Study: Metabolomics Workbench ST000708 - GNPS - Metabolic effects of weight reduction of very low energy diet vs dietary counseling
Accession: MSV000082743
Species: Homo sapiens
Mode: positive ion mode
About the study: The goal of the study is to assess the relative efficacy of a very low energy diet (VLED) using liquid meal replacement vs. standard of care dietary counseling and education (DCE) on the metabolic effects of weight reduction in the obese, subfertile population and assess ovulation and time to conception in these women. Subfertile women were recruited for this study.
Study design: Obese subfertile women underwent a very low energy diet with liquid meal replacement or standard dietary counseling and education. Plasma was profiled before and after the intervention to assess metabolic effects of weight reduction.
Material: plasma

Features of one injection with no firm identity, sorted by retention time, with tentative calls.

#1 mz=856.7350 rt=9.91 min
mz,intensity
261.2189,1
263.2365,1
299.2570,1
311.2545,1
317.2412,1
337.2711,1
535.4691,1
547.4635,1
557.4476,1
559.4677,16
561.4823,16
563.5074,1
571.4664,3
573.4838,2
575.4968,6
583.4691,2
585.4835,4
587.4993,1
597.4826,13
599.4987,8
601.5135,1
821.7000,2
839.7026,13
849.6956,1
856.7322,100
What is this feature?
The ion is C54H98NO6+. (p = 1.00).
Fragment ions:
  m/z 856.7322 C54H98NO6+ precursor
  m/z 821.7000 C54H93O5+
  m/z 599.4987 C39H67O4+
  m/z 597.4826 C39H65O4+
  m/z 587.4993 C38H67O4+
  m/z 585.4835 C38H65O4+
  m/z 583.4691 C38H63O4+
  m/z 573.4838 C37H65O4+
  m/z 559.4677 C36H63O4+
  m/z 535.4691 C34H63O4+
  m/z 337.2711 C21H37O3+

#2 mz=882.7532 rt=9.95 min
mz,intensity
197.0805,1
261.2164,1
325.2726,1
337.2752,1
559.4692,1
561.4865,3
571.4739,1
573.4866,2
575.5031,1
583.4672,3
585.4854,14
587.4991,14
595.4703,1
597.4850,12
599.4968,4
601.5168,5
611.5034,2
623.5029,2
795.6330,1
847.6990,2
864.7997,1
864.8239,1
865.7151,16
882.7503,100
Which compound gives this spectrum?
The ion is C56H100NO6+. (p = 0.99).
Fragment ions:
  m/z 882.7503 C56H100NO6+ precursor
  m/z 623.5029 C41H67O4+
  m/z 611.5034 C40H67O4+
  m/z 601.5168 C39H69O4+
  m/z 597.4850 C39H65O4+
  m/z 587.4991 C38H67O4+
  m/z 585.4854 C38H65O4+
  m/z 583.4672 C38H63O4+
  m/z 573.4866 C37H65O4+
  m/z 571.4739 C37H63O4+
  m/z 561.4865 C36H65O4+
  m/z 559.4692 C36H63O4+
  m/z 197.0805 C10H13O4+

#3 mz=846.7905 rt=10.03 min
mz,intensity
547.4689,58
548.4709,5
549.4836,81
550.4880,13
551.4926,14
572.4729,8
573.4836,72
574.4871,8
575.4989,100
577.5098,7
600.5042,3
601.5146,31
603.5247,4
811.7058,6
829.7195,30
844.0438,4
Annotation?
Ion formula probably C54H104NO5+.
Fragment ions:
  m/z 575.4989 C37H67O4+
  m/z 549.4836 C35H65O4+
  m/z 547.4689 C35H63O4+

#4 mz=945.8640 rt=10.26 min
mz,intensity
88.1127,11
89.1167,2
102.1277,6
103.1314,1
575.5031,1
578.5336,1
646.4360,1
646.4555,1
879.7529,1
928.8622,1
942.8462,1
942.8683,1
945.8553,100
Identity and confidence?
Low-mass fragments fit 102.1277 C6H16N+, 88.1127 C5H14N+.

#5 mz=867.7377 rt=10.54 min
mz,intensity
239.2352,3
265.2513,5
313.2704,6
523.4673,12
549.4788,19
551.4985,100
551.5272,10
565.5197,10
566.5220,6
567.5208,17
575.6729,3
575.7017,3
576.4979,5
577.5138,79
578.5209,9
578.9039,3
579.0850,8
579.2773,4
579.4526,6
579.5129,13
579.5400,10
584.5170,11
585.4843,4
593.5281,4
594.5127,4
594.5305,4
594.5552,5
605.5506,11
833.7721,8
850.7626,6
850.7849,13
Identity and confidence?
Ion formula probably C54H100NaO6+. (p = 0.56).
Fragment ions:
  m/z 605.5506 C39H73O4+
  m/z 584.5170 C39H68O3+•
  m/z 579.5129 C38H68NaO2+
  m/z 577.5138 C35H70NaO4+
  m/z 565.5197 C36H69O4+
  m/z 551.4985 C33H68NaO4+
  m/z 523.4673 C31H64NaO4+
  m/z 265.2513 C18H33O+

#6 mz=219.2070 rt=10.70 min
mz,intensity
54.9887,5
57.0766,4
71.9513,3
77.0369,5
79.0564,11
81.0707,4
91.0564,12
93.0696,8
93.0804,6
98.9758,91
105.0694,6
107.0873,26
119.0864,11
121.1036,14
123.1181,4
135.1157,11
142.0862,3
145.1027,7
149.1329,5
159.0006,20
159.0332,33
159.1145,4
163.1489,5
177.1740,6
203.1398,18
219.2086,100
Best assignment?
No confident match or formula.

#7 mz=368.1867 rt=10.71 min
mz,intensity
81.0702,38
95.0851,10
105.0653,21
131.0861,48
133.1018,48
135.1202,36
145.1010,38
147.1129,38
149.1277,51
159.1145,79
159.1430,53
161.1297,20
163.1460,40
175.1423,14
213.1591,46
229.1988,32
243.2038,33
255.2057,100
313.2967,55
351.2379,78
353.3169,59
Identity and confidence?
Low-mass fragments fit 149.1277 C6H17N2O2+, 145.1010 C11H13+, 133.1018 C10H13+, 131.0861 C10H11+, 105.0653 C3H9N2O2+, 95.0851 C7H11+, 81.0702 C6H9+.

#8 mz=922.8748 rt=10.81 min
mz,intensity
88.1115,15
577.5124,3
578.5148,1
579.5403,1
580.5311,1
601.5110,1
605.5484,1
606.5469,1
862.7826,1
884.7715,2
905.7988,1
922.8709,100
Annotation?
Ion formula probably C58H116NO6+. This scan alone may not settle the call. (p = 0.72)

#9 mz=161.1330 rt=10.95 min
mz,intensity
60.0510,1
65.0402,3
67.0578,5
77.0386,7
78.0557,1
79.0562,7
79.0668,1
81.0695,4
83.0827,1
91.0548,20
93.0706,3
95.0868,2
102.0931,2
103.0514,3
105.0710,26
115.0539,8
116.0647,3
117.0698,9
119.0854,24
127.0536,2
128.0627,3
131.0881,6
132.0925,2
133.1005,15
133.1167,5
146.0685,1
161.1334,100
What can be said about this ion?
Ion formula probably C12H17+. May be an in-source fragment. (p = 0.85).
Fragment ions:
  m/z 161.1334 C12H17+ precursor
  m/z 133.1005 C10H13+
  m/z 119.0854 C9H11+
  m/z 117.0698 C9H9+
  m/z 93.0706 C7H9+
  m/z 91.0548 C7H7+
  m/z 81.0695 C6H9+
  m/z 77.0386 C6H5+

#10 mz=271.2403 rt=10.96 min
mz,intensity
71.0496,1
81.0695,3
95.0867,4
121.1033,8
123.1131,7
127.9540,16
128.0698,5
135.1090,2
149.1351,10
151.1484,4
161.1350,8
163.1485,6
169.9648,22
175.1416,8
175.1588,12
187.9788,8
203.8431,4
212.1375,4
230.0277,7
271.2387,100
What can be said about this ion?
Low-mass fragments fit 163.1485 C12H19+, 151.1484 C11H19+, 81.0695 C6H9+, 71.0496 C4H7O+.

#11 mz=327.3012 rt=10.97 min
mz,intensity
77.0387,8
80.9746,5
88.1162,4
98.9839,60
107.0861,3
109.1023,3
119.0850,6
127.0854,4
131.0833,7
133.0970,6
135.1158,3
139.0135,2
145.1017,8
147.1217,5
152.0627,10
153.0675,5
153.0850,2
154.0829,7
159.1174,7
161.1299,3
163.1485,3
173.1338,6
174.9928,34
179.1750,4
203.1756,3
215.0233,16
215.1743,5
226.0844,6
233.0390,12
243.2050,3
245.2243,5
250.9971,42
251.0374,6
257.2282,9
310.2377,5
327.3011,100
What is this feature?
Low-mass fragments fit 135.1158 C10H15+, 133.0970 C5H13N2O2+, 119.0850 C9H11+, 77.0387 C6H5+.

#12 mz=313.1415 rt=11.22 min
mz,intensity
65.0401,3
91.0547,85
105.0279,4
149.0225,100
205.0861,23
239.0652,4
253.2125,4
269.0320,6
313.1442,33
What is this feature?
Likely Benzyl butyl phthalate, CCCCOC(=O)c1ccccc1C(=O)OCc1ccccc1 or a close isomer (C19H20O4, [M+H]+). (p = 0.81).
Fragment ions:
  m/z 313.1442 C19H21O4+ precursor
  m/z 205.0861 C12H13O3+
  m/z 149.0225 C8H5O3+
  m/z 91.0547 C7H7+
Possible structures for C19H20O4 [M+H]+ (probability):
  Benzyl butyl phthalate, CCCCOC(=O)c1ccccc1C(=O)OCc1ccccc1 (0.45)
  something else (0.55)

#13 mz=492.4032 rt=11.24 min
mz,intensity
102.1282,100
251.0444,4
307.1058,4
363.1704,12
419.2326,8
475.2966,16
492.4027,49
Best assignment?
Ranked ion formulas (unconfirmed): C30H54NO4+ (score 0.29, explains 37%). Low-mass fragments fit 102.1282 C6H16N+.

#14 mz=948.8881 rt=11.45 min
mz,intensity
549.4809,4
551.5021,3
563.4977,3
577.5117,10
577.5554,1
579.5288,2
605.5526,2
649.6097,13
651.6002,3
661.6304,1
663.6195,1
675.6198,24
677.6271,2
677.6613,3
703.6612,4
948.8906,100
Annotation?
The ion is C60H118NO6+. This scan alone may not settle the call.

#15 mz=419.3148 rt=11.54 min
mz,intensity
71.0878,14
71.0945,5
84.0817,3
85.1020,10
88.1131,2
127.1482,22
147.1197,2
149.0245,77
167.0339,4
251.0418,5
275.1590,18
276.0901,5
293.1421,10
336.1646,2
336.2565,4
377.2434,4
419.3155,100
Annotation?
Ion formula probably C26H43O4+. The call may need more than this one scan.

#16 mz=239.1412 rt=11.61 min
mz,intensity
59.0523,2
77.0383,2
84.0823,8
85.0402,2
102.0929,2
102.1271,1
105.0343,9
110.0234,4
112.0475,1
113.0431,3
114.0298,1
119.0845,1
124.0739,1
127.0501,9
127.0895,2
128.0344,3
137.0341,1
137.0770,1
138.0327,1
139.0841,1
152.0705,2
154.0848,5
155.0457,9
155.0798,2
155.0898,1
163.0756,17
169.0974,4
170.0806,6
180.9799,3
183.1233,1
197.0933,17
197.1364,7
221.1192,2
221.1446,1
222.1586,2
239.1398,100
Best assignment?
Low-mass fragments fit 128.0344 C5H6NO3+, 119.0845 C9H11+, 102.1271 C6H16N+, 85.0402 C3H5N2O+, 77.0383 C6H5+.
